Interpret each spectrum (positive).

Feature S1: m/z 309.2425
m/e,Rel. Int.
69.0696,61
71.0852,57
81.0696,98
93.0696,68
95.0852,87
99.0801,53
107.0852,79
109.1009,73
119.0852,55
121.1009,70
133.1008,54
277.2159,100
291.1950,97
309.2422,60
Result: Ion C19H33O3+, likely [M+H]+ of C19H32O3; structure open. It comes off at 573 s.
Peak formulas, by exact mass: 69.0696 = C5H9+ | 71.0852 = C5H11+ | 81.0696 = C6H9+ | 93.0696 = C7H9+ | 95.0852 = C7H11+ | 99.0801 = C6H11O+ | 107.0852 = C8H11+ | 109.1009 = C8H13+ | 119.0852 = C9H11+ (loss of C10H22O3) | 121.1009 = C9H13+ (loss of C10H20O3) | 133.1008 = C10H13+ (loss of C9H20O3) | 277.2159 = C18H29O2+ (loss of CH4O) | 309.2422 = C19H33O3+ (precursor)

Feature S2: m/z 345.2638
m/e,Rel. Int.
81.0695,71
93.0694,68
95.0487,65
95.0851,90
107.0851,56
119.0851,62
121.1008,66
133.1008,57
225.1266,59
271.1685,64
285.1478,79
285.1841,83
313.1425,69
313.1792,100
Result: Best ion formula, uncertain: C19H37O5+. Another ion of the same compound would help confirm this. It comes off at 585 s.
Peak formulas, by exact mass: 81.0695 = C6H9+ | 93.0694 = C7H9+ | 95.0487 = C6H7O+ | 95.0851 = C7H11+ | 107.0851 = C8H11+ | 119.0851 = C9H11+ | 121.1008 = C9H13+ | 133.1008 = C10H13+

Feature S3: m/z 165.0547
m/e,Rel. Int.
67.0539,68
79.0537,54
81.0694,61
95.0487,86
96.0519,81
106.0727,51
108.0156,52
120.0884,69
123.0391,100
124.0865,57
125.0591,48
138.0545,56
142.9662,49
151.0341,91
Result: Precursor loses C3H2O3 to 79.0537. Small ions: 125.0591 C7H9O2+, 95.0487 C6H7O+, 79.0537 C6H7+, 67.0539 C5H7+. No confident formula. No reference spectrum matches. It comes off at 557 s.

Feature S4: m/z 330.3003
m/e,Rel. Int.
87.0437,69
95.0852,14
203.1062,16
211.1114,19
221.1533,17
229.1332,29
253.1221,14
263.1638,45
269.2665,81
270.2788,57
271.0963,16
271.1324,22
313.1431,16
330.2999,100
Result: Ion C19H40NO3+, likely [M+H]+ of C19H39NO3; structure open. Much of the strong signal is not assigned to this ion. It comes off at 500 s.

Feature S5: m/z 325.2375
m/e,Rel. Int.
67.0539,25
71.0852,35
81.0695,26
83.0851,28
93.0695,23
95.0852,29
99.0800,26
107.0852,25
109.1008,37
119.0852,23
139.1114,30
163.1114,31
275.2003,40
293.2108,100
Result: A weak lead: FA 18:3;O2 methyl ester, C19H32O4, [M+H]+. It comes off at 584 s.
Peak formulas, by exact mass: 67.0539 = C5H7+ | 71.0852 = C5H11+ | 81.0695 = C6H9+ | 83.0851 = C6H11+ | 93.0695 = C7H9+ | 95.0852 = C7H11+ | 99.0800 = C6H11O+ | 107.0852 = C8H11+ | 109.1008 = C8H13+ | 119.0852 = C9H11+ | 139.1114 = C9H15O+ (loss of C10H18O3) | 163.1114 = C11H15O+ (loss of C8H18O3) | 275.2003 = C18H27O2+ (loss of CH6O2) | 293.2108 = C18H29O3+ (loss of CH4O)

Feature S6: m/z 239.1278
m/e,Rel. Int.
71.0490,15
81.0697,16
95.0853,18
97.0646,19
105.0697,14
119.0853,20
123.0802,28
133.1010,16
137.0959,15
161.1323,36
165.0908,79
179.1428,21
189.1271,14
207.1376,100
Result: Ion C13H19O4+, likely [M+H]+ of C13H18O4; structure open. It comes off at 529 s.
Peak formulas, by exact mass: 71.0490 = C4H7O+ (loss of C9H12O3) | 81.0697 = C6H9+ (loss of C7H10O4) | 95.0853 = C7H11+ (loss of C6H8O4) | 97.0646 = C6H9O+ (loss of C7H10O3) | 105.0697 = C8H9+ (loss of C5H10O4) | 119.0853 = C9H11+ (loss of C4H8O4) | 123.0802 = C8H11O+ (loss of C5H8O3) | 133.1010 = C10H13+ (loss of C3H6O4) | 137.0959 = C9H13O+ (loss of C4H6O3) | 161.1323 = C12H17+ (loss of CH2O4) | 165.0908 = C10H13O2+ (loss of C3H6O2)

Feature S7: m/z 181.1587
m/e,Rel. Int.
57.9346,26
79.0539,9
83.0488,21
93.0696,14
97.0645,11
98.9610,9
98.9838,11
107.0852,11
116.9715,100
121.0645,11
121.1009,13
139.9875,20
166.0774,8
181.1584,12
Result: The ion is C12H21O+. Much of the strong signal is not assigned to this ion. It comes off at 590 s.

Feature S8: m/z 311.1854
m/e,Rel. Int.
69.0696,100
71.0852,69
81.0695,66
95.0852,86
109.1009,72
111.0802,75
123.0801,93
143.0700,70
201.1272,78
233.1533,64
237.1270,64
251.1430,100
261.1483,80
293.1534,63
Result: Ion C17H27O5+, likely [M+H]+ of C17H26O5; structure open. A better scan would help confirm this. It comes off at 565 s.
Peak formulas, by exact mass: 69.0696 = C5H9+ | 71.0852 = C5H11+ | 81.0695 = C6H9+ | 95.0852 = C7H11+ | 109.1009 = C8H13+ | 111.0802 = C7H11O+ | 123.0801 = C8H11O+ (loss of C9H16O4) | 143.0700 = C7H11O3+ (loss of C10H16O2) | 201.1272 = C14H17O+ (loss of C3H10O4) | 233.1533 = C15H21O2+ (loss of C2H6O3) | 261.1483 = C16H21O3+ (loss of CH6O2)

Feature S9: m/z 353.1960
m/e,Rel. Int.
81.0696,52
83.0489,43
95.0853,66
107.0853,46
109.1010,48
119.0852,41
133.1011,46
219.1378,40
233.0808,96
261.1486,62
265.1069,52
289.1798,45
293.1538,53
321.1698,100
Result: Ion C19H29O6+, likely [M+H]+ of C19H28O6; structure open. It comes off at 572 s.
Peak formulas, by exact mass: 81.0696 = C6H9+ | 83.0489 = C5H7O+ | 95.0853 = C7H11+ | 107.0853 = C8H11+ | 109.1010 = C8H13+ | 119.0852 = C9H11+ | 133.1011 = C10H13+ | 219.1378 = C14H19O2+ (loss of C5H10O4) | 261.1486 = C16H21O3+ (loss of C3H8O3) | 265.1069 = C14H17O5+ (loss of C5H12O) | 289.1798 = C18H25O3+ (loss of CH2O2 + H2O) | 321.1698 = C18H25O5+ (loss of CH4O)

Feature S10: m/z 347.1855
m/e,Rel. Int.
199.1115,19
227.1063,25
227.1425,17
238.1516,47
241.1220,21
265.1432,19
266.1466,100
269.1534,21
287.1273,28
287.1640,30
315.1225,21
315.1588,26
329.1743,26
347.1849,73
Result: The ion is C20H27O5+. It comes off at 519 s.
Peak formulas, by exact mass: 199.1115 = C14H15O+ (loss of C6H12O4) | 227.1063 = C15H15O2+ (loss of C5H12O3) | 227.1425 = C16H19O+ (loss of C4H8O4) | 241.1220 = C16H17O2+ (loss of C4H10O3) | 265.1432 = C15H21O4+ (loss of C5H6O) | 269.1534 = C18H21O2+ (loss of C2H6O3) | 287.1273 = C17H19O4+ (loss of C3H8O) | 287.1640 = C18H23O3+ (loss of C2H4O2) | 315.1588 = C19H23O4+ (loss of CH4O) | 329.1743 = C20H25O4+ (loss of H2O) | 347.1849 = C20H27O5+ (precursor)

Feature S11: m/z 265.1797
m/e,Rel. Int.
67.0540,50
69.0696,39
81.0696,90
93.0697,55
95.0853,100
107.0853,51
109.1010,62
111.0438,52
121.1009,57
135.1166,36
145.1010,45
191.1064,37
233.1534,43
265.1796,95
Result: The ion is C16H25O3+. A better scan would help confirm this. It comes off at 571 s.
Peak formulas, by exact mass: 67.0540 = C5H7+ (loss of C11H18O3) | 69.0696 = C5H9+ (loss of C11H16O3) | 81.0696 = C6H9+ (loss of C10H16O3) | 93.0697 = C7H9+ (loss of C9H16O3) | 95.0853 = C7H11+ (loss of C9H14O3) | 107.0853 = C8H11+ (loss of C8H14O3) | 109.1010 = C8H13+ (loss of C8H12O3) | 111.0438 = C6H7O2+ (loss of C10H18O) | 121.1009 = C9H13+ (loss of C7H12O3) | 135.1166 = C10H15+ (loss of C6H10O3) | 145.1010 = C11H13+ (loss of C5H12O3) | 191.1064 = C12H15O2+ (loss of C4H10O) | 233.1534 = C15H21O2+ (loss of CH4O) | 265.1796 = C16H25O3+ (precursor)

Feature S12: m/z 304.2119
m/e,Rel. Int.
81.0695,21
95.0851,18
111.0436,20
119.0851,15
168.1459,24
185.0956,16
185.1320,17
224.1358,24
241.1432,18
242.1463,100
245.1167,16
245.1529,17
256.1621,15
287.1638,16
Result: The ion is C15H30NO5+. A better scan would help confirm this. Much of the strong signal is not assigned to this ion. It comes off at 555 s.

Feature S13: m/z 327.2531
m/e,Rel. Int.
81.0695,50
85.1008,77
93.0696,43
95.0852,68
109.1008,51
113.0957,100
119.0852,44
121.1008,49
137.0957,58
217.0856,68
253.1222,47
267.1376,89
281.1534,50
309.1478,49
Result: Ion C19H35O4+, likely [M+H]+ of C19H34O4; structure open. It comes off at 549 s.
Peak formulas, by exact mass: 81.0695 = C6H9+ | 85.1008 = C6H13+ | 93.0696 = C7H9+ | 95.0852 = C7H11+ | 109.1008 = C8H13+ | 113.0957 = C7H13O+ | 119.0852 = C9H11+ | 121.1008 = C9H13+ | 137.0957 = C9H13O+ (loss of C10H22O3)

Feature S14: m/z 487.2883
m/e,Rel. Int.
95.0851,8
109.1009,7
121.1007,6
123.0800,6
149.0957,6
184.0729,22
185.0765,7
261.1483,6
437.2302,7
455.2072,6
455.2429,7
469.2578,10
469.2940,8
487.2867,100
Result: Small ions: 149.0957 C10H13O+, 123.0800 C8H11O+, 121.1007 C9H13+, 109.1009 C8H13+, 95.0851 C7H11+. No confident formula. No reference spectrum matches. It comes off at 577 s.

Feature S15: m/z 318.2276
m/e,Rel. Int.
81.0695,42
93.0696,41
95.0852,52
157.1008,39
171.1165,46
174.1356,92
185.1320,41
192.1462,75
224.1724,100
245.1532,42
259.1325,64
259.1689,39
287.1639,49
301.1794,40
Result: The ion is C16H32NO5+. A better scan would help confirm this. Much of the strong signal is not assigned to this ion. It comes off at 557 s.

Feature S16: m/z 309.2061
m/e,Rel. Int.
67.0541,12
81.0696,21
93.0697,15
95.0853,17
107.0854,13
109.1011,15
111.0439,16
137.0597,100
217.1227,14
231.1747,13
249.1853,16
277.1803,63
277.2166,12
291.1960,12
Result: Ion C18H29O4+, likely [M+H]+ of C18H28O4; structure open. It comes off at 575 s.
Peak formulas, by exact mass: 67.0541 = C5H7+ | 81.0696 = C6H9+ | 93.0697 = C7H9+ | 95.0853 = C7H11+ | 107.0854 = C8H11+ | 109.1011 = C8H13+ | 111.0439 = C6H7O2+ (loss of C12H22O2) | 137.0597 = C8H9O2+ (loss of C10H20O2) | 231.1747 = C16H23O+ (loss of C2H6O3)

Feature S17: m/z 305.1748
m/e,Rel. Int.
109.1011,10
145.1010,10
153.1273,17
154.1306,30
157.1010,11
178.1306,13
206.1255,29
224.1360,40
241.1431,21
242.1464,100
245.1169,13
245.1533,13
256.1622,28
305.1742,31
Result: The ion is C18H25O4+. A better scan would help confirm this. Much of the strong signal is not assigned to this ion. It comes off at 541 s.

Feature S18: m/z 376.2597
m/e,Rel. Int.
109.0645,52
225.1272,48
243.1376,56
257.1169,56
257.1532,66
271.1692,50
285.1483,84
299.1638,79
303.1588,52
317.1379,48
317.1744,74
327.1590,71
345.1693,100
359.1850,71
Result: The ion is C21H34N3O3+. A better scan would help confirm this. It comes off at 540 s.

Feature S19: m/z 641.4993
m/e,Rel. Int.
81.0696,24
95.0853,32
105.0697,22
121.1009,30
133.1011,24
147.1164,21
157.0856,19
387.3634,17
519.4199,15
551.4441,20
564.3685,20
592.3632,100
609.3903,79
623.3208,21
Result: Ion C37H69O8+, likely [M+H]+ of C37H68O8; structure open. It comes off at 571 s.
Peak formulas, by exact mass: 81.0696 = C6H9+ | 95.0853 = C7H11+ | 105.0697 = C8H9+ | 121.1009 = C9H13+ | 133.1011 = C10H13+ | 147.1164 = C11H15+ | 157.0856 = C8H13O3+ | 551.4441 = C37H59O3+ (loss of H10O5)

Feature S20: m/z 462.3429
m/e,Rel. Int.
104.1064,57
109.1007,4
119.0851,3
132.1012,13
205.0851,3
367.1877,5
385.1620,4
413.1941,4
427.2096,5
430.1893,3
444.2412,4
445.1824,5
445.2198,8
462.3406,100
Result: [M+H]+ of C24H47NO7; probably LDGCC 14:0, CCCCCCCCCCCCCC(=O)OCC(O)COC(OCC[N+](C)(C)C)C(=O)[O-] or a near isomer. It comes off at 529 s.
Possible structures for C24H47NO7 [M+H]+ (probability): LDGCC 14:0, CCCCCCCCCCCCCC(=O)OCC(O)COC(OCC[N+](C)(C)C)C(=O)[O-]: 0.12 | not listed: 0.88
Peak formulas, by exact mass: 104.1064 = C5H14NO+ | 109.1007 = C8H13+ | 119.0851 = C9H11+ | 132.1012 = C6H14NO2+ | 205.0851 = C12H13O3+ | 462.3406 = C24H48NO7+ (precursor)

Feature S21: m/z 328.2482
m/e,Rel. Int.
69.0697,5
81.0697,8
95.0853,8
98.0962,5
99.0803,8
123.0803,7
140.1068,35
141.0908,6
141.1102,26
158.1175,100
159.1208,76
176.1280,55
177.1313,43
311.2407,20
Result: [M+H]+ of C18H33NO4; probably CC(C)CC1NC(=O)CCCCCCCC(C)OC(=O)CC1O or a near isomer. It comes off at 512 s.
Possible structures for C18H33NO4 [M+H]+ (probability): CC(C)CC1NC(=O)CCCCCCCC(C)OC(=O)CC1O: 0.19 | not listed: 0.81
Peak formulas, by exact mass: 69.0697 = C5H9+ | 81.0697 = C6H9+ | 95.0853 = C7H11+ | 98.0962 = C6H12N+ | 99.0803 = C6H11O+ | 123.0803 = C8H11O+ | 140.1068 = C8H14NO+ (loss of C10H20O3) | 141.0908 = C8H13O2+ (loss of C10H21NO2) | 158.1175 = C8H16NO2+ (loss of C10H18O2) | 176.1280 = C8H18NO3+ (loss of C10H16O)

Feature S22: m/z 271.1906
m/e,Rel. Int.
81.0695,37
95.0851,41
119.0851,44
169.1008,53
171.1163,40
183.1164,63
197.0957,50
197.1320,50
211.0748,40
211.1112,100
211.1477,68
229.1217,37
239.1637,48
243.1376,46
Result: Best ion formula, uncertain: C15H27O4+. Another ion of the same compound would help confirm this. It comes off at 517 s.
Peak formulas, by exact mass: 81.0695 = C6H9+ (loss of C9H18O4) | 95.0851 = C7H11+ (loss of C8H16O4) | 119.0851 = C9H11+ (loss of C6H16O4) | 169.1008 = C13H13+ (loss of C2H14O4) | 171.1163 = C13H15+ (loss of C2H12O4) | 183.1164 = C14H15+ (loss of CH12O4) | 239.1637 = C14H23O3+ (loss of CH4O)

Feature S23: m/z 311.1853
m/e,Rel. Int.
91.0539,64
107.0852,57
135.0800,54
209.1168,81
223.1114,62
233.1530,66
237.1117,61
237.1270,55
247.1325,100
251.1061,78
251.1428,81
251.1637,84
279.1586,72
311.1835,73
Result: Ion C17H27O5+, likely [M+H]+ of C17H26O5; structure open. It comes off at 528 s.
Peak formulas, by exact mass: 91.0539 = C7H7+ | 107.0852 = C8H11+ | 135.0800 = C9H11O+ (loss of C8H16O4) | 209.1168 = C12H17O3+ (loss of C5H10O2) | 223.1114 = C16H15O+ (loss of CH12O4) | 233.1530 = C15H21O2+ (loss of C2H6O3) | 237.1117 = C13H17O4+ (loss of C4H10O) | 247.1325 = C15H19O3+ (loss of C2H8O2) | 251.1637 = C15H23O3+ (loss of C2H4O2) | 279.1586 = C16H23O4+ (loss of CH4O) | 311.1835 = C17H27O5+ (precursor)

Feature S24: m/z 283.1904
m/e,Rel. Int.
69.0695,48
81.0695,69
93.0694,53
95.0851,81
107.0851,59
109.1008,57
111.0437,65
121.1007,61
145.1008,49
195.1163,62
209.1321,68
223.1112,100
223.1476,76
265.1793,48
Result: Best ion formula, uncertain: C16H27O4+. It comes off at 558 s.
Peak formulas, by exact mass: 69.0695 = C5H9+ | 81.0695 = C6H9+ | 93.0694 = C7H9+ (loss of C9H18O4) | 95.0851 = C7H11+ (loss of C9H16O4) | 107.0851 = C8H11+ (loss of C8H16O4) | 109.1008 = C8H13+ (loss of C8H14O4) | 111.0437 = C6H7O2+ (loss of C10H20O2) | 121.1007 = C9H13+ (loss of C7H14O4) | 145.1008 = C11H13+ (loss of C5H14O4) | 195.1163 = C15H15+ (loss of CH12O4) | 265.1793 = C16H25O3+ (loss of H2O)

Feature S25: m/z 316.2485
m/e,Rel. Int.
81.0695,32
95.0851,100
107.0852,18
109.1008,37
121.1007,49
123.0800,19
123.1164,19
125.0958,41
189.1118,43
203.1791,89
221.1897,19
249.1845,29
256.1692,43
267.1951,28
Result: Ion C17H34NO4+, likely [M+NH4]+ of C17H30O4; structure open. It comes off at 561 s.
Peak formulas, by exact mass: 81.0695 = C6H9+ | 95.0851 = C7H11+ | 107.0852 = C8H11+ | 109.1008 = C8H13+ | 121.1007 = C9H13+ (loss of C8H21NO4) | 123.0800 = C8H11O+ (loss of C9H23NO3) | 123.1164 = C9H15+ (loss of C8H19NO4) | 125.0958 = C8H13O+ (loss of C9H21NO3) | 189.1118 = C9H17O4+ (loss of C8H17N) | 203.1791 = C15H23+ (loss of C2H11NO4) | 221.1897 = C15H25O+ (loss of C2H9NO3) | 249.1845 = C16H25O2+ (loss of CH9NO2) | 267.1951 = C16H27O3+ (loss of CH7NO)

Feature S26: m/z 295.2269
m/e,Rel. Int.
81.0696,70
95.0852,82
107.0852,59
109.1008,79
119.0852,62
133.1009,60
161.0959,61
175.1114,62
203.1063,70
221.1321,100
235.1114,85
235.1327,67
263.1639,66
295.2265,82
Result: The ion is C18H31O3+. It comes off at 549 s.
Peak formulas, by exact mass: 81.0696 = C6H9+ | 95.0852 = C7H11+ | 107.0852 = C8H11+ (loss of C10H20O3) | 109.1008 = C8H13+ (loss of C10H18O3) | 119.0852 = C9H11+ (loss of C9H20O3) | 133.1009 = C10H13+ (loss of C8H18O3) | 161.0959 = C11H13O+ (loss of C7H18O2) | 295.2265 = C18H31O3+ (precursor)

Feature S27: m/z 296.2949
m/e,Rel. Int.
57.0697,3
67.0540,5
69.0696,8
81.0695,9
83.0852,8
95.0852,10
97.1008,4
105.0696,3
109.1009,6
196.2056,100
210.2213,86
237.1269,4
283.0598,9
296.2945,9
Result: Ion C19H38NO+, likely [M+H]+ of C19H37NO; structure open. It comes off at 514 s.
Peak formulas, by exact mass: 67.0540 = C5H7+ | 69.0696 = C5H9+ | 81.0695 = C6H9+ | 83.0852 = C6H11+ | 95.0852 = C7H11+ | 97.1008 = C7H13+ (loss of C12H25NO) | 109.1009 = C8H13+ (loss of C11H25NO) | 196.2056 = C13H26N+ (loss of C6H12O) | 210.2213 = C14H28N+ (loss of C5H10O) | 296.2945 = C19H38NO+ (precursor)

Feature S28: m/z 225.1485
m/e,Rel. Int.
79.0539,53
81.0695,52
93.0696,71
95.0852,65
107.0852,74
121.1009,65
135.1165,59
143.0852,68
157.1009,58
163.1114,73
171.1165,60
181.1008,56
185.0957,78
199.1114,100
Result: Ion C13H21O3+, likely [M+H]+ of C13H20O3; structure open. It comes off at 501 s.
Peak formulas, by exact mass: 79.0539 = C6H7+ (loss of C7H14O3) | 81.0695 = C6H9+ (loss of C7H12O3) | 93.0696 = C7H9+ (loss of C6H12O3) | 95.0852 = C7H11+ (loss of C6H10O3) | 107.0852 = C8H11+ (loss of C5H10O3) | 121.1009 = C9H13+ (loss of C4H8O3) | 135.1165 = C10H15+ (loss of C3H6O3) | 143.0852 = C11H11+ (loss of C2H10O3) | 157.1009 = C12H13+ (loss of CH8O3) | 163.1114 = C11H15O+ (loss of C2H6O2) | 171.1165 = C13H15+ (loss of 3 H2O)

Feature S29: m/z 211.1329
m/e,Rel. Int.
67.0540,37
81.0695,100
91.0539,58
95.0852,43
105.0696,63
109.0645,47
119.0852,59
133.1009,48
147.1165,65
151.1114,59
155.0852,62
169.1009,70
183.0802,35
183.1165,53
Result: Ion C12H19O3+, likely [M+H]+ of C12H18O3; structure open. It comes off at 517 s.
Possible structures for C12H18O3 [M+H]+ (probability): Jasmonic acid, CCC=CCC1C(=O)CCC1CC(=O)O: 0.16 | not listed: 0.84
Peak formulas, by exact mass: 67.0540 = C5H7+ (loss of C7H12O3) | 81.0695 = C6H9+ (loss of C6H10O3) | 91.0539 = C7H7+ (loss of C5H12O3) | 95.0852 = C7H11+ (loss of C5H8O3) | 105.0696 = C8H9+ (loss of C4H10O3) | 109.0645 = C7H9O+ (loss of C5H10O2) | 119.0852 = C9H11+ (loss of C3H8O3) | 133.1009 = C10H13+ (loss of C2H6O3) | 147.1165 = C11H15+ (loss of CH2O2 + H2O) | 151.1114 = C10H15O+ (loss of C2H4O2)

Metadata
MS platform: Orbitrap Fusion Lumos
Material: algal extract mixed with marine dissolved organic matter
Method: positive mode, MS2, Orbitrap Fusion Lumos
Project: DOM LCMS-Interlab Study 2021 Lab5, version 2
